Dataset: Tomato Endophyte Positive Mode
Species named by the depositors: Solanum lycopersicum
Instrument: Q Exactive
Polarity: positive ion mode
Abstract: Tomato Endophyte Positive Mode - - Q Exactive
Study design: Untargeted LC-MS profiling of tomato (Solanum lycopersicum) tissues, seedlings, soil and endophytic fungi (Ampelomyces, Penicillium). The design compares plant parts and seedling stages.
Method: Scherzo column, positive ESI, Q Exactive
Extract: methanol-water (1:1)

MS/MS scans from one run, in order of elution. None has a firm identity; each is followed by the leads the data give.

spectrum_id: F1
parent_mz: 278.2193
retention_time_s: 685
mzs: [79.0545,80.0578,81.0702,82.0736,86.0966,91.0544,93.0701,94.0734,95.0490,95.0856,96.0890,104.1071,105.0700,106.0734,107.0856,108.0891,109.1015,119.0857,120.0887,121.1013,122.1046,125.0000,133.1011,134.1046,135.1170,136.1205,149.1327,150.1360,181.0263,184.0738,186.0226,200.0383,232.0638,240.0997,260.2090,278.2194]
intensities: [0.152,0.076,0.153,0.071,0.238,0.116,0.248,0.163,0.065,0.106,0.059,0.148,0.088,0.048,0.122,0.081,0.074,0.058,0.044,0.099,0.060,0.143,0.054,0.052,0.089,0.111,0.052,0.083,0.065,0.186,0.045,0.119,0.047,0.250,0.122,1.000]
Precursor loses H2O to 260.2090. Small ions: 109.1015 C8H13+, 104.1071 C5H14NO+, 95.0856 C7H11+, 86.0966 C5H12N+, 81.0702 C6H9+. Formula: undetermined. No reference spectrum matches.

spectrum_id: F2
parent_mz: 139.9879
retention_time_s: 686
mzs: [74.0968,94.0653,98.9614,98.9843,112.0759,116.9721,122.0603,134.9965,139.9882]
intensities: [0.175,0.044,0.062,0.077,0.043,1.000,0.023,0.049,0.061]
Likely inorganic or metal-containing ion.

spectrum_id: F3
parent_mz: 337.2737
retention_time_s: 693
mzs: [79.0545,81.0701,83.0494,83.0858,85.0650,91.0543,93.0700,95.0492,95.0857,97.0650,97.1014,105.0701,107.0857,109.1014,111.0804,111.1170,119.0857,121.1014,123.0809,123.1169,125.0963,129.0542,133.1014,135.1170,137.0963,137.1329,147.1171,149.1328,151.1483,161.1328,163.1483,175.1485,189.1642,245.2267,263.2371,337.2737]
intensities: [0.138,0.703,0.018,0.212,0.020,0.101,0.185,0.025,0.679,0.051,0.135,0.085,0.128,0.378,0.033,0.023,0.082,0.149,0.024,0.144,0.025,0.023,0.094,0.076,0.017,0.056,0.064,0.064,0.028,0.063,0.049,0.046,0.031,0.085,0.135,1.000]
ann: ["C6H7+","C6H9+",null,"C6H11+",null,"C7H7+","C7H9+",null,"C7H11+","C6H9O+","C7H13+","C8H9+","C8H11+","C8H13+","C7H11O+",null,"C9H11+","C9H13+",null,"C9H15+",null,null,"C10H13+","C10H15+",null,"C10H17+","C11H15+","C11H17+","C11H19+","C12H17+","C12H19+","C13H19+","C14H21+","C18H29+ (loss of C3H8O3)","C18H31O+ (loss of C3H6O2)","C21H37O3+ precursor"]
A weak lead: MG 18:2, C21H38O4, [M+H-H2O]+.

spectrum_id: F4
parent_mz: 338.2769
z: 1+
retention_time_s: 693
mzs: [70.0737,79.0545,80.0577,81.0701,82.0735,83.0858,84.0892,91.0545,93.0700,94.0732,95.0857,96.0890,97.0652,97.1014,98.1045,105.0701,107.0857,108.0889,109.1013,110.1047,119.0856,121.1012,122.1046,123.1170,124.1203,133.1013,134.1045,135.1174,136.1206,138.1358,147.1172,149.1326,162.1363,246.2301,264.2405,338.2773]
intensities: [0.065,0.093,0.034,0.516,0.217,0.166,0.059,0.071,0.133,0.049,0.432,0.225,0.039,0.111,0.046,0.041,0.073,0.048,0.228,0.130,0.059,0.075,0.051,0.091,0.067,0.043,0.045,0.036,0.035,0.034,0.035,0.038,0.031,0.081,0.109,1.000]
A weak lead: MG 18:2, C21H38O4, [M+H-H2O]+. What was isolated is the M+1 isotope of that ion.

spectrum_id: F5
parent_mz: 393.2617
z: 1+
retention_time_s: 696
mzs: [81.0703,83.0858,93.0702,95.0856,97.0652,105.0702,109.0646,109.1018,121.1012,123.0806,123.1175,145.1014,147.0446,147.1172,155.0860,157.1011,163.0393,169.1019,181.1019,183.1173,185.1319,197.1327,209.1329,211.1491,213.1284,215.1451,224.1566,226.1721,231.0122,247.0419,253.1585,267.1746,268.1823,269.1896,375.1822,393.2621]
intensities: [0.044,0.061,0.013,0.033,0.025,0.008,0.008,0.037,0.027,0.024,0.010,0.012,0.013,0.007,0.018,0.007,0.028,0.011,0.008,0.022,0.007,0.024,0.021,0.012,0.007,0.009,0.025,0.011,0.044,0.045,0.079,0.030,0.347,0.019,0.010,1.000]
Small ions: 155.0860 C12H11+, 123.0806 C8H11O+, 121.1012 C9H13+, 109.1018 C8H13+, 97.0652 C6H9O+, 95.0856 C7H11+, 83.0858 C6H11+, 81.0703 C6H9+. Formula: undetermined. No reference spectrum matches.

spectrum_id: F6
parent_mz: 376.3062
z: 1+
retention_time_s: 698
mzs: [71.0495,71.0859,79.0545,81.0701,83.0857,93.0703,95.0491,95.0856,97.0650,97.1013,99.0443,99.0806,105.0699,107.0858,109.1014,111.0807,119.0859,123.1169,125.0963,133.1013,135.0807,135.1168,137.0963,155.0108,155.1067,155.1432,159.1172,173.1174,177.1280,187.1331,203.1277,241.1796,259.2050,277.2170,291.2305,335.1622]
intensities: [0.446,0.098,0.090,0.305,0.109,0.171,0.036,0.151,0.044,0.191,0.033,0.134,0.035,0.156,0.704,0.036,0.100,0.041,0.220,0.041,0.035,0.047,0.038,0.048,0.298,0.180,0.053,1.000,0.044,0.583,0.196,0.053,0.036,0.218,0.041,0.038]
ann: ["C4H7O+","C5H11+","C6H7+","C6H9+","C6H11+","C7H9+",null,"C7H11+","C6H9O+","C7H13+",null,"C6H11O+",null,"C8H11+","C8H13+",null,"C9H11+","C9H15+","C8H13O+","C10H13+",null,"C10H15+",null,null,"C9H15O2+","C10H19O+","C12H15+","C9H17O3+","C12H17O+","C10H19O3+","C10H19O4+",null,null,"C18H29O2+ (loss of C2H13NO3)",null,null]
Likely formula C20H38O5 ([M+NH4]+, ion C20H42NO5+).

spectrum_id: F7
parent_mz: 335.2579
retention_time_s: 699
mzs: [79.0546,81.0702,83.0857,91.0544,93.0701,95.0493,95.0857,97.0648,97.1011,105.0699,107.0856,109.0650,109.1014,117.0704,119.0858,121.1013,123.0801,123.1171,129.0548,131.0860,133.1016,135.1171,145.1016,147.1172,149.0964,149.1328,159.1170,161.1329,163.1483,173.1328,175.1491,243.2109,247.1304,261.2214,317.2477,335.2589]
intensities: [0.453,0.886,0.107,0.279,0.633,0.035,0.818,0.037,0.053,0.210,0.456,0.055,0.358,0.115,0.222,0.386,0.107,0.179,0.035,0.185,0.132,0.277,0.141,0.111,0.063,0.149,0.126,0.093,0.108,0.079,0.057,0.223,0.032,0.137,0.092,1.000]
ann: ["C6H7+","C6H9+","C6H11+","C7H7+","C7H9+",null,"C7H11+","C6H9O+","C7H13+","C8H9+","C8H11+","C7H9O+","C8H13+","C9H9+","C9H11+","C9H13+","C8H11O+","C9H15+",null,"C10H11+","C10H13+","C10H15+","C11H13+","C11H15+","C10H13O+","C11H17+","C12H15+","C12H17+","C12H19+","C13H17+","C13H19+","C18H27+ (loss of C3H8O3)",null,"C18H29O+ (loss of C3H6O2)","C21H33O2+ (loss of H2O)","C21H35O3+ precursor"]
A weak lead: MG 18:3, C21H36O4, [M+H-H2O]+.

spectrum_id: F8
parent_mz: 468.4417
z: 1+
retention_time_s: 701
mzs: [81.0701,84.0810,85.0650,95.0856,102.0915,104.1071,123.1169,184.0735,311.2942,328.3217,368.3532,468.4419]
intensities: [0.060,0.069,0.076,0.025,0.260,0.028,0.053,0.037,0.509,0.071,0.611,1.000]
ann: ["C6H9+","C5H10N+","C5H9O+","C7H11+","C5H12NO+","C5H14NO+","C9H15+",null,"C20H39O2+","C20H42NO2+","C23H46NO2+","C29H58NO3+ precursor"]
[M+H]+ of C29H57NO3; probably CCCCCCCCCCCCCCCCCC(=O)OCCN1C(C)(C)CC(O)CC1(C)C or a near isomer. Likely class: Fatty Acyls.
Chance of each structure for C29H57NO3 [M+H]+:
  0.70 CCCCCCCCCCCCCCCCCC(=O)OCCN1C(C)(C)CC(O)CC1(C)C
  0.30 something else

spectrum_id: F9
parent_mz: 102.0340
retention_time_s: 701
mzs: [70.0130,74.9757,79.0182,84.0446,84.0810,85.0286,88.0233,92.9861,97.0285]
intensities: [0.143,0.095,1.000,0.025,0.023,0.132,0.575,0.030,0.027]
Formula: undetermined. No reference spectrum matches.

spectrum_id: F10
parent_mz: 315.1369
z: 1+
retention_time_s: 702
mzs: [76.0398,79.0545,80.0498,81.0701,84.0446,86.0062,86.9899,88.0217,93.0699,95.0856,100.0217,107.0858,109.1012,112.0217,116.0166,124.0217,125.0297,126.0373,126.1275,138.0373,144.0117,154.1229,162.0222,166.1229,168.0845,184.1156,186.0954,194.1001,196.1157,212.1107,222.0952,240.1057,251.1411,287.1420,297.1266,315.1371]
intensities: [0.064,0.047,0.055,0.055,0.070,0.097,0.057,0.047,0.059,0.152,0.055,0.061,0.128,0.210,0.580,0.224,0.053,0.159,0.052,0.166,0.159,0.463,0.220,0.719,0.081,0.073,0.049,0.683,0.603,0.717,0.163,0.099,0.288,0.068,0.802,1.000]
Precursor loses H2O to 297.1266, C2H5NO2 to 240.1057. Small ions: 166.1229 C10H16NO+, 154.1229 C9H16NO+, 126.1275 C8H16N+, 109.1012 C8H13+, 107.0858 C8H11+, 95.0856 C7H11+, 93.0699 C7H9+, 84.0446 C4H6NO+, 81.0701 C6H9+, 80.0498 C5H6N+, 79.0545 C6H7+, 76.0398 C2H6NO2+. Formula candidates: C14H23N2O4S+ (score 0.41, explains 95%). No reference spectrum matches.

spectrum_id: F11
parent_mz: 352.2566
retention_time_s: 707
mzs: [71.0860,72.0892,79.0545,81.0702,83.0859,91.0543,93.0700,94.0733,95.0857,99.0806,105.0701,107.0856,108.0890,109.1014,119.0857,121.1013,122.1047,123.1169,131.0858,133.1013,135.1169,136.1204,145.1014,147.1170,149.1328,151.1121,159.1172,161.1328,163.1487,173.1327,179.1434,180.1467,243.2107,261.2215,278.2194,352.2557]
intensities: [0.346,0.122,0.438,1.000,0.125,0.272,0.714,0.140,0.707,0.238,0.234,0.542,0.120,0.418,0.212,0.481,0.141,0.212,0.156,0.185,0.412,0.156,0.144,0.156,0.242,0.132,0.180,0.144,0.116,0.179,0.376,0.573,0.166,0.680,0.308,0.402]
The ion is C21H35O4+. What was isolated is the M+1 isotope of that ion.

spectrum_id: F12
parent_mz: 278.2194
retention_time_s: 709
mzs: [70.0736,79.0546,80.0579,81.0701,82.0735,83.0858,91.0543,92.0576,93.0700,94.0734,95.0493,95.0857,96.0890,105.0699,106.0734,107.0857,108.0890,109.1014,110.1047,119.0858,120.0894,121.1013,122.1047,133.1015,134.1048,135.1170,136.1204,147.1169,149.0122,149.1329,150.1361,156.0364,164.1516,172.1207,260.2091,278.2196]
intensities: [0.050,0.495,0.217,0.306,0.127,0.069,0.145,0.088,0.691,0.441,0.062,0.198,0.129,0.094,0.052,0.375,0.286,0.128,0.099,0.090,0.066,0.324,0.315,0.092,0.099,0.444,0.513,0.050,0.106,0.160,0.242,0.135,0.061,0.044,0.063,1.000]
The ion is C18H29O2+. Likely class: Fatty Acyls. What was isolated is the M+1 isotope of that ion.

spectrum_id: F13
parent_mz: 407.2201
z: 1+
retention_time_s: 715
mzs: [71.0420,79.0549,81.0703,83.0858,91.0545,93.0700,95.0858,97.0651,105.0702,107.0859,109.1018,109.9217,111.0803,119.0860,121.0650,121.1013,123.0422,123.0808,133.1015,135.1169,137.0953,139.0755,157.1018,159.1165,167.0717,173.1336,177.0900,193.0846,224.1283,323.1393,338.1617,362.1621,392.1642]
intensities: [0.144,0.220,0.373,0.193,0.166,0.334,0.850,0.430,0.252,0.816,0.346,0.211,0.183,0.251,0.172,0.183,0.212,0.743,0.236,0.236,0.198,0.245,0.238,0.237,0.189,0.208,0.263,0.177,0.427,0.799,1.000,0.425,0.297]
ann: [null,"C6H7+","C6H9+","C6H11+","C7H7+","C7H9+","C7H11+","C6H9O+","C8H9+","C8H11+","C8H13+",null,"C7H11O+","C9H11+","C8H9O+","C9H13+",null,"C8H11O+","C10H13+","C10H15+",null,"C8H11O2+","C12H13+","C12H15+",null,"C13H17+",null,null,null,null,null,null,null]
Tentative composition C21H36KO5+. This ion alone may not settle the call.

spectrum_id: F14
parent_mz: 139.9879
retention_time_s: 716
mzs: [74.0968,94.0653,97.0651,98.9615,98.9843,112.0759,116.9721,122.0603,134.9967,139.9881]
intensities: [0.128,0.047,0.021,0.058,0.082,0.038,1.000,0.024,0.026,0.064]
Likely inorganic or metal-containing ion.

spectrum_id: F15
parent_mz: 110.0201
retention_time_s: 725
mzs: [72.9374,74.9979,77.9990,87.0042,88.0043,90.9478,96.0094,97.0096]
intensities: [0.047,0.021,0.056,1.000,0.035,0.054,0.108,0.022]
Probably not a sample metabolite as such: magnesium adduct ion, MgC2H4N3O+.
